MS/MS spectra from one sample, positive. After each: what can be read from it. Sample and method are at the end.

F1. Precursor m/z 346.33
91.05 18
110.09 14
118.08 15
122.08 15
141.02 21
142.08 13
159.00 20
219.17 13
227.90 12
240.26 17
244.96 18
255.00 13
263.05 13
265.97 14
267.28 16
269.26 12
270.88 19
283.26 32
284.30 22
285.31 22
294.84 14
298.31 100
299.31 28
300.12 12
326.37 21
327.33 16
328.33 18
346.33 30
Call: Best ion formula, uncertain: C20H44NO3+. Retention time: 5.9 min.

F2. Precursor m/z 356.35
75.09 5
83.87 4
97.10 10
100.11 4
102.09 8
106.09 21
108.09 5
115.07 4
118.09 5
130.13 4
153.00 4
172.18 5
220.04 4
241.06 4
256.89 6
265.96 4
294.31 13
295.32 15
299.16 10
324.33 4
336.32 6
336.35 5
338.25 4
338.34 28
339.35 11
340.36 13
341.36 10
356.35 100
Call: Best ion formula, uncertain: C22H46NO2+. This spectrum alone may not be enough to confirm it. Retention time: 6.4 min.

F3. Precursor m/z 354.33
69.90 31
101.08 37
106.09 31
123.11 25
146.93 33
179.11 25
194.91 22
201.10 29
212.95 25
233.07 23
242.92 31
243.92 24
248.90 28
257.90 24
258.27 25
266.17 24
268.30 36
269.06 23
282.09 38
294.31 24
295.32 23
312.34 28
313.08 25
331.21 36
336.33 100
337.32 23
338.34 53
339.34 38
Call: Best ion formula, uncertain: C22H44NO2+. A better scan would help confirm this. Retention time: 6.5 min.

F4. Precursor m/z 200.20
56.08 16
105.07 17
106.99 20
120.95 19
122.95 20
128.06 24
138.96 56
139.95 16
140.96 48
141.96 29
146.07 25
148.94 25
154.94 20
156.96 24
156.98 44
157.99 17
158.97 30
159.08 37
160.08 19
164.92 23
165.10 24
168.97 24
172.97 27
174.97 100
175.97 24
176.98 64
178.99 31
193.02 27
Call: Best ion formula, uncertain: C12H26NO+. Retention time: 6.0 min.

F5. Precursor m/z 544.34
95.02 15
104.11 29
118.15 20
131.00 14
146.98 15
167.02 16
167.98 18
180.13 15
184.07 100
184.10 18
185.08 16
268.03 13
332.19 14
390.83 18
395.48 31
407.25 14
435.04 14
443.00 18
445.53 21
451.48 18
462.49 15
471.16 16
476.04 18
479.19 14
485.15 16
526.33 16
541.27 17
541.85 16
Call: Best ion formula, uncertain: C28H51NO7P+. A better scan would help confirm this. Retention time: 5.9 min.

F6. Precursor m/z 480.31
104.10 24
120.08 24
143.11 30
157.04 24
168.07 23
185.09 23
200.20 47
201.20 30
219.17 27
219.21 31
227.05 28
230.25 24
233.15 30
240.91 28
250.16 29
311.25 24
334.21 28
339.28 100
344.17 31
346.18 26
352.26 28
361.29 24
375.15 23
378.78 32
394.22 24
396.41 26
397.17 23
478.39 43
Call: Best ion formula, uncertain: C23H47NO7P+. A better scan would help confirm this. Retention time: 6.1 min.

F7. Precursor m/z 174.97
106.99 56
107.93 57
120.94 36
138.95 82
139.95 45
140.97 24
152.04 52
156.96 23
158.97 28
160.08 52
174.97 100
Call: Likely inorganic or metal-containing ion. (p = 0.65). Retention time: 6.8 min.

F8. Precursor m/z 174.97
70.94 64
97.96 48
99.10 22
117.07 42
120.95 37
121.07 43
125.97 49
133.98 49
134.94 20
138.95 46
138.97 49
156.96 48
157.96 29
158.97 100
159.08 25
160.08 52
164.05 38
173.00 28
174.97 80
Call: Likely inorganic or metal-containing ion. (p = 0.65). Retention time: 6.0 min.

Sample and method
Species named by the depositors: Bryozoan and Tunicates
Mass spectrometer: maXis
Preparation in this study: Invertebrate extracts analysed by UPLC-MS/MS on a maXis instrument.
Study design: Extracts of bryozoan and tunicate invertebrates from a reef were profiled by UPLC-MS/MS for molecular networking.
Sample metadata: method: UPLC-MS/MS, maXis; material: invertebrate extract (bryozoan or tunicate)
Title: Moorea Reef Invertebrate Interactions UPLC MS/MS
Tags: SILAC, Yeast
